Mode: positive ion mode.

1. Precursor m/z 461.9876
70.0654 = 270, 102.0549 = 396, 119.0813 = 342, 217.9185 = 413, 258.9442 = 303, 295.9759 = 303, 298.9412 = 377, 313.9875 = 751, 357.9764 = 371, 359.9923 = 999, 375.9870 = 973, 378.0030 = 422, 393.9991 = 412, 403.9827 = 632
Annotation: Reads as inorganic or metal-containing ion. It comes off at 463 s. Collision energy 35.

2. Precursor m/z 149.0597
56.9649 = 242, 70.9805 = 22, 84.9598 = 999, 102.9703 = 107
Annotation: Ion formula probably C9H9O2+. This spectrum alone may not be enough to confirm it. Some main peaks are unassigned, so the spectrum may be mixed. The spectrum may be mixed. It comes off at 465 s. Collision energy 35.

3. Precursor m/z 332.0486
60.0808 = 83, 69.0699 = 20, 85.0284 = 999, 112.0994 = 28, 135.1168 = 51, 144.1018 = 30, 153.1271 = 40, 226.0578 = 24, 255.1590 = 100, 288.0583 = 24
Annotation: Fragments with one fitting formula: 85.0284 C4H5O2+, 60.0808 C3H10N+. Often a marker: 85.0284 (the acylcarnitine marker); isomers are possible. Formula: undetermined. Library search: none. The spectrum may be mixed. It comes off at 466 s. Collision energy 35.

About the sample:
MS platform: Thermo Orbitrap ID-X tribrid
Run type: pooled QC
Sample: chromatography: Reversed phase; Thermo Accucore C18 (100 2.1mm, 2.6um); material: Blood (plasma)
Project: Metabolomics of COVID patients
